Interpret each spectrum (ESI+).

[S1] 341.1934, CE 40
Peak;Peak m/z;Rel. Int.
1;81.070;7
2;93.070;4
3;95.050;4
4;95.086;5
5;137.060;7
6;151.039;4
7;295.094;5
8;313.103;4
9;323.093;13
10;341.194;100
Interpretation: Best ion formula, uncertain: C16H30NaO6+. The call may need more than this one scan. The spectrum may be mixed. RT = 5.7 min

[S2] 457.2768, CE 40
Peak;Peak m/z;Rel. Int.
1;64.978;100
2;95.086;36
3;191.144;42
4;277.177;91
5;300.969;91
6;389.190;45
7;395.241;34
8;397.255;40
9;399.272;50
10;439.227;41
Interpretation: Neutral losses: C2H4O2 to 397.255. By mass alone: 95.086 C7H11+. The spectrum may be mixed. RT = 5.8 min

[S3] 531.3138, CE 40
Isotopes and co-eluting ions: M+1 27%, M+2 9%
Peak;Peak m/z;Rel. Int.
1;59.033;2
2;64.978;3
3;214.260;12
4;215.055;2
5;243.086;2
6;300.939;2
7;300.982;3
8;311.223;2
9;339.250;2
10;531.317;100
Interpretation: No annotation. RT = 5.8 min

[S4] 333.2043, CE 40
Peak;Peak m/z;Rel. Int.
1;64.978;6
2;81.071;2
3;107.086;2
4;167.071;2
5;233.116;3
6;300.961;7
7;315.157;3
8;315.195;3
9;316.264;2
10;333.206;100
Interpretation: Neutral losses: H2O to 315.195. By mass alone: 107.086 C8H11+, 81.071 C6H9+. The spectrum may be mixed. RT = 5.9 min

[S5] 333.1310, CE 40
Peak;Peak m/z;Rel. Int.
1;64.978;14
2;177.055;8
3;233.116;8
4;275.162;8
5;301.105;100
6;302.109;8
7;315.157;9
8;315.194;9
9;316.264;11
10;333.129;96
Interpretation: Best ion formula, uncertain: C16H22NaO6+. (p = 0.89) The spectrum may be mixed. RT = 5.9 min.
Annotated peaks: 177.055 C10H9O3+ (loss of C6H13NaO3) | 233.116 C12H18NaO3+ (loss of C4H4O3) | 301.105 C15H18NaO5+ (loss of CH4O) | 333.129 C16H22NaO6+ precursor

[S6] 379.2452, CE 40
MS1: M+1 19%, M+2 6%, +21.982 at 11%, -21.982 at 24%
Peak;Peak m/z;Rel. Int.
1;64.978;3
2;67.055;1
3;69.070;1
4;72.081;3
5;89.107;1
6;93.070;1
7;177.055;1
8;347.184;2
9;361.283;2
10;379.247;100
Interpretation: By mass alone: 93.070 C7H9+, 89.107 C4H13N2+, 72.081 C4H10N+, 69.070 C5H9+, 67.055 C5H7+. RT = 5.9 min

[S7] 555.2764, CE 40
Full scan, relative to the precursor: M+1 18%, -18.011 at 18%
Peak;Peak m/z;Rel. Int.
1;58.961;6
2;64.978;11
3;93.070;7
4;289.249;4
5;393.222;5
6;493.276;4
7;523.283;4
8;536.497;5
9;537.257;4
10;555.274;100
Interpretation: By mass alone: 93.070 C7H9+. RT = 6.1 min

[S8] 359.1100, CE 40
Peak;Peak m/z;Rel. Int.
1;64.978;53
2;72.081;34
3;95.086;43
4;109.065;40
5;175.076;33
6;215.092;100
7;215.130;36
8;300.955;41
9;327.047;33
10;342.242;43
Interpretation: Best ion formula, uncertain: C17H20NaO7+. Another ion of the same compound would help confirm this. (p = 0.76) The spectrum may be mixed. RT = 6.1 min.
Annotated peaks: 95.086 C7H11+ | 109.065 C7H9O+ | 175.076 C11H11O2+ (loss of C6H9NaO5) | 215.092 C10H15O5+ (loss of C7H5NaO2)

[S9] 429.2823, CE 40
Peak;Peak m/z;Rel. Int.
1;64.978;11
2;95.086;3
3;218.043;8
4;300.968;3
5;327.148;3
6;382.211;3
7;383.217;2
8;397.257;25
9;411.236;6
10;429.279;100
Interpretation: Neutral losses: CH4O to 397.257. By mass alone: 95.086 C7H11+. The spectrum may be mixed. RT = 6.1 min

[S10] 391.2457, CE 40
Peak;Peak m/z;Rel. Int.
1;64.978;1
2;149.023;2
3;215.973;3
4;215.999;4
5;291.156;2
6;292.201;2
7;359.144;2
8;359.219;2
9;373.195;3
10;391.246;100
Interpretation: Neutral losses: CH4O to 359.219. The spectrum may be mixed. RT = 6.1 min

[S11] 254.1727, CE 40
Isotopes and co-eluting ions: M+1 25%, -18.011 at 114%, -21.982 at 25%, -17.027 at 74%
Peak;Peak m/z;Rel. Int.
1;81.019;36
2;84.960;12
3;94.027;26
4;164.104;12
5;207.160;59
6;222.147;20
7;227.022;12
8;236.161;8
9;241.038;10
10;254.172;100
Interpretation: Best ion formula, uncertain: C12H25NNaO3+. Another ion of the same compound would help confirm this. (p = 0.86). RT = 6.2 min.
Annotated peaks: 94.027 C3H5NNaO+ (loss of C9H20O2) | 164.104 C8H15NNaO+ (loss of C4H10O2) | 222.147 C11H21NNaO2+ (loss of CH4O) | 254.172 C12H25NNaO3+ precursor

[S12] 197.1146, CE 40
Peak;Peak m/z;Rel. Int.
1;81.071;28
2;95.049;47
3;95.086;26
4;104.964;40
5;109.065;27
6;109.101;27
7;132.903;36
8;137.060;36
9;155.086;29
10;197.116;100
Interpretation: Best ion formula, uncertain: C9H18NaO3+. The call may need more than this one scan. The spectrum may be mixed. RT = 6.3 min

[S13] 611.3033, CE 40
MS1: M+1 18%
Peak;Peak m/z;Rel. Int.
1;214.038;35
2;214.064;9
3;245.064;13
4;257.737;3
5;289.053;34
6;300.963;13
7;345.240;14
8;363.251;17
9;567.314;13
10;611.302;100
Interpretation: Ion C29H48NaO12+, likely [M+Na]+ of C29H48O12; structure open. Likely class: Prenol lipids. (p = 0.90). RT = 6.4 min.
Annotated peaks: 245.064 C8H14NaO7+ | 289.053 C9H14NaO9+ | 345.240 C20H34NaO3+ | 363.251 C20H36NaO4+ | 567.314 C28H48NaO10+ (loss of CO2) | 611.302 C29H48NaO12+ precursor

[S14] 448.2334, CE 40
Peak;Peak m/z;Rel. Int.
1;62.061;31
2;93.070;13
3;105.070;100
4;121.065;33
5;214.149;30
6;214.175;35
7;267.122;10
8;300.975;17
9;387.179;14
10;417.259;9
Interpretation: By mass alone: 121.065 C8H9O+, 105.070 C8H9+, 93.070 C7H9+, 62.061 C2H8NO+. RT = 6.4 min

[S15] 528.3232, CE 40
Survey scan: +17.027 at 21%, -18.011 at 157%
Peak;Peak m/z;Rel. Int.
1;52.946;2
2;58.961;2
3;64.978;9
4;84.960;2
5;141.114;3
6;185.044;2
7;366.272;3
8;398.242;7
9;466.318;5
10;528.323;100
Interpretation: Best ion formula, uncertain: C26H48NaO9+. What was isolated is the M+1 isotope of that ion. RT = 6.5 min

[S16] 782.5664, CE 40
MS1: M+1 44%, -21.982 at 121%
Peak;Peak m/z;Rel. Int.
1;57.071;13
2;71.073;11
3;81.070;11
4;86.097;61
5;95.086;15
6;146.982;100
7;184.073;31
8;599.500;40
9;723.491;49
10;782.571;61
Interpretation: Best ion formula, uncertain: C42H82NNaO8P+. Likely class: Glycerophospholipids. (p = 0.64). RT = 6.6 min.
Annotated peaks: 57.071 C4H9+ | 81.070 C6H9+ | 86.097 C5H12N+ | 95.086 C7H11+ | 146.982 C2H5NaO4P+ | 599.500 C37H68NaO4+ (loss of C5H14NO4P) | 782.571 C42H82NNaO8P+ precursor

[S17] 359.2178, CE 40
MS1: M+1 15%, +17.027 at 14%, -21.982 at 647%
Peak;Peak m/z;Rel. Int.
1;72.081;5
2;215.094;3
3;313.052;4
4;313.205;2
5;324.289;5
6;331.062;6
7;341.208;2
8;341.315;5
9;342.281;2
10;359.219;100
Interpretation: Neutral losses: H2O to 341.208. By mass alone: 72.081 C4H10N+. RT = 6.6 min

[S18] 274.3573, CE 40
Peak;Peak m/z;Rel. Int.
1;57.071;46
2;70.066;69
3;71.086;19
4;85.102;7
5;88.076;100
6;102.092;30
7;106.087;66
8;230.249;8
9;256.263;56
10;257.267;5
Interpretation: By mass alone: 71.086 C5H11+, 70.066 C4H8N+, 57.071 C4H9+. Possible markers: 70.066 (proline immonium). The spectrum may be mixed. RT = 6.7 min

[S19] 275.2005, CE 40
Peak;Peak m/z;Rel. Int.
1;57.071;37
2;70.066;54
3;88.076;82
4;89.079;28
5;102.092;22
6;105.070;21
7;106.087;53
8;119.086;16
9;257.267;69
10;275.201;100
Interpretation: By mass alone: 119.086 C9H11+, 105.070 C8H9+, 70.066 C4H8N+, 57.071 C4H9+. Possible markers: 70.066 (proline immonium). The spectrum may be mixed. RT = 6.8 min

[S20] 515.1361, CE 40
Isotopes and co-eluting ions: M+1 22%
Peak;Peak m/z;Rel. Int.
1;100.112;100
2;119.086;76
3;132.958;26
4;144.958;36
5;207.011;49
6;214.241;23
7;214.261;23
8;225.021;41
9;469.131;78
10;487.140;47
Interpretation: Neutral losses: CH2O2 to 469.131. By mass alone: 119.086 C9H11+, 100.112 C6H14N+. RT = 6.8 min

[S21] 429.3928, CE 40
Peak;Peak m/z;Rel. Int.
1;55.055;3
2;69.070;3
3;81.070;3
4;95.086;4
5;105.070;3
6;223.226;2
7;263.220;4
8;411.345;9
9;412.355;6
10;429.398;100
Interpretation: By mass alone: 105.070 C8H9+, 95.086 C7H11+, 81.070 C6H9+, 69.070 C5H9+, 55.055 C4H7+. The spectrum may be mixed. RT = 6.8 min

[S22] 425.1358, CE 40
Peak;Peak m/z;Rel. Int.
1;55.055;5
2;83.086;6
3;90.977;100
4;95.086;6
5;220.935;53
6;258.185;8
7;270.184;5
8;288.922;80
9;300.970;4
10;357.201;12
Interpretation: By mass alone: 95.086 C7H11+, 83.086 C6H11+, 55.055 C4H7+. The spectrum may be mixed. RT = 6.9 min

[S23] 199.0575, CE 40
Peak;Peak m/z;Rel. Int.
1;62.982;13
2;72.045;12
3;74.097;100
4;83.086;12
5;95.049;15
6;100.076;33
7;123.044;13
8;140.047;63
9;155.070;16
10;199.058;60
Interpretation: Best ion formula, uncertain: C7H12NaO5+. The call may need more than this one scan. The spectrum may be mixed. RT = 7.1 min

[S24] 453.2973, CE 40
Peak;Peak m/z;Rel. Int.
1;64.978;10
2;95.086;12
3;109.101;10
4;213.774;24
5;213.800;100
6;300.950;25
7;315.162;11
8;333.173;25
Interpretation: By mass alone: 109.101 C8H13+, 95.086 C7H11+. The spectrum may be mixed. RT = 7.3 min

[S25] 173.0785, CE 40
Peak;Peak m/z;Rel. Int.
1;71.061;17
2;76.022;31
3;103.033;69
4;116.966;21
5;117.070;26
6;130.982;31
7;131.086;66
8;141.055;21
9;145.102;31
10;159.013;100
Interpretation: Unknown. The spectrum may be mixed. RT = 7.3 min

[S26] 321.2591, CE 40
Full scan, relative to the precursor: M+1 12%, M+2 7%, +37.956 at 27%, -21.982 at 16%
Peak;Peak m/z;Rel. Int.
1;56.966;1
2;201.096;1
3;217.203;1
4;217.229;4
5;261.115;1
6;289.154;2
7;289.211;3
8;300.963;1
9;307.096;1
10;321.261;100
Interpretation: No confident match or formula. RT = 7.5 min

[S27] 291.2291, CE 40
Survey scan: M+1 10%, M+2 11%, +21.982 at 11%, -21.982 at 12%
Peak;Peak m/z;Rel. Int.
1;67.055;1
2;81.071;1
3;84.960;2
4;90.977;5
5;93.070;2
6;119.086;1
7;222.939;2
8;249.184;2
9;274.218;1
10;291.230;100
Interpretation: By mass alone: 81.071 C6H9+. RT = 7.5 min

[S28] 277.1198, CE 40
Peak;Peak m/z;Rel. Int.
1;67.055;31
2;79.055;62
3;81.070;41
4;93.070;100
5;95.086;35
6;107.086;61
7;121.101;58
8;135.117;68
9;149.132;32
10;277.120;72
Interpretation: Ranked ion formulas (unconfirmed): C12H22O5P+ 0.68; C17H18NaO2+ 0.09. If right, neutral C12H21O5P, [M+H]+. If C12H22O5P+: fragment formulas: 149.132 C11H17+, 135.117 C10H15+, 121.101 C9H13+, 107.086 C8H11+, 95.086 C7H11+, 93.070 C7H9+, 81.070 C6H9+, 79.055 C6H7+, 67.055 C5H7+. The spectrum may be mixed. RT = 7.5 min

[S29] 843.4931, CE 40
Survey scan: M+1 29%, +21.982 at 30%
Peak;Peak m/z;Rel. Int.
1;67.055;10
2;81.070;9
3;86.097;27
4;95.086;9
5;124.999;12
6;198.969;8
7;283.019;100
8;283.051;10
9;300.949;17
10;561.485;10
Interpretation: By mass alone: 95.086 C7H11+, 86.097 C5H12N+, 81.070 C6H9+, 67.055 C5H7+. Possible markers: 86.097 (leucine or isoleucine immonium). RT = 7.6 min

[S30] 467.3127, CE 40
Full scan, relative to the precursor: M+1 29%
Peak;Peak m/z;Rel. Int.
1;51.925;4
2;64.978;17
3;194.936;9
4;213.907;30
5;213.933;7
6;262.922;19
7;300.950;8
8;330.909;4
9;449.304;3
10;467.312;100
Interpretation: Neutral losses: H2O to 449.304. RT = 7.6 min

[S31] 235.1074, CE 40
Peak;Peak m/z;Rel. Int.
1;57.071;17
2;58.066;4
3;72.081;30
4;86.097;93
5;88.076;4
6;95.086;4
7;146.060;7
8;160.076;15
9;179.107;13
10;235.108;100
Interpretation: Ion C12H15N2O3+, likely [M+H]+ of C12H14N2O3; structure open. The spectrum may be mixed. RT = 7.8 min

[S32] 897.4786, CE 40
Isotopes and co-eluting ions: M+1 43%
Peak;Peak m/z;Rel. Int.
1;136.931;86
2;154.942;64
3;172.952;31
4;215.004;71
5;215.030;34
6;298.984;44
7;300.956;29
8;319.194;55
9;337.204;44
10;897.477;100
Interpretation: Not annotated. RT = 7.9 min

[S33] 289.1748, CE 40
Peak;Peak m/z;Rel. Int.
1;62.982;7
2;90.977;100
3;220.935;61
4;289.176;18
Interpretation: Likely inorganic or metal-containing ion. (p = 0.80) The spectrum may be mixed. RT = 8.3 min

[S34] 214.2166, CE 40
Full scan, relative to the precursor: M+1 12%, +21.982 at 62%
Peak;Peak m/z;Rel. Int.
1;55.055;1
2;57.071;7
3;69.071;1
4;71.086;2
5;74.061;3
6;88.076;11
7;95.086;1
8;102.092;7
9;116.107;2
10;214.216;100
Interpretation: [M+H]+ of C13H27NO; a weak lead is Tridecanamide, CCCCCCCCCCCCC(N)=O or something close to it. Likely class: Fatty Acyls. (p = 0.67). RT = 8.3 min.
Annotated peaks: 55.055 C4H7+ (loss of C9H21NO) | 57.071 C4H9+ (loss of C9H19NO) | 69.071 C5H9+ (loss of C8H19NO) | 71.086 C5H11+ (loss of C8H17NO) | 74.061 C3H8NO+ (loss of C10H20) | 88.076 C4H10NO+ (loss of C9H18) | 95.086 C7H11+ (loss of C6H17NO) | 102.092 C5H12NO+ (loss of C8H16) | 116.107 C6H14NO+ (loss of C7H14) | 214.216 C13H28NO+ precursor
Structure candidates for C13H27NO [M+H]+, most likely first: Tridecanamide, CCCCCCCCCCCCC(N)=O, p=0.67 | not listed, p=0.33

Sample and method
Species: Triticum aestivum
Instrument: Thermo Q Exactive HF-X Orbitrap
Material: grain
Strain: Zhengmai 7698
Method: positive polarity, C18
Extract: 80% methanol
Sample: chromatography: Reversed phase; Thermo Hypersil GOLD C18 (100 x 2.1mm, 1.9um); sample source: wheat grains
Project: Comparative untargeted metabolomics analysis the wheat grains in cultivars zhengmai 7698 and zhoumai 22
